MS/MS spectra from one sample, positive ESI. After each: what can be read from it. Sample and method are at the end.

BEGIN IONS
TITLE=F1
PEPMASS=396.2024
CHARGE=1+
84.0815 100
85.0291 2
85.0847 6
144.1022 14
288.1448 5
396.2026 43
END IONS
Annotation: Ion formula probably C20H30NO7+. Estimated probability 0.72. Observed at 531 s.
Assigned peaks: 396.2026: precursor | 288.1448: C13H22NO6+ | 144.1022: C7H14NO2+ | 84.0815: C5H10N+

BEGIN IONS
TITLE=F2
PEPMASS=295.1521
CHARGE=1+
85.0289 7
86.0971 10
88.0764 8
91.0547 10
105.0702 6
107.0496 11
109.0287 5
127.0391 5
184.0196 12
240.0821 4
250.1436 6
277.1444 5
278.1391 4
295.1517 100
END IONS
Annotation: Small ions: 127.0391 C6H7O3+, 105.0702 C8H9+, 91.0547 C7H7+, 88.0764 C4H10NO+, 86.0971 C5H12N+, 85.0289 C4H5O2+. Observed at 531 s.

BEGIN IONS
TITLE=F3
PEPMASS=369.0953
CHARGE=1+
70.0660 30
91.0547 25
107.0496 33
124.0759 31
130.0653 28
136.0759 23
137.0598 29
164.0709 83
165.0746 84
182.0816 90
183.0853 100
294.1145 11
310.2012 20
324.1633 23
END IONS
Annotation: Small ions: 136.0759 C8H10NO+, 124.0759 C7H10NO+, 107.0496 C7H7O+, 91.0547 C7H7+. Observed at 531 s.

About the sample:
Organism or sample type: Cyrtopodium glutiniferum
Acquired on: Q Exactive Plus
Preparation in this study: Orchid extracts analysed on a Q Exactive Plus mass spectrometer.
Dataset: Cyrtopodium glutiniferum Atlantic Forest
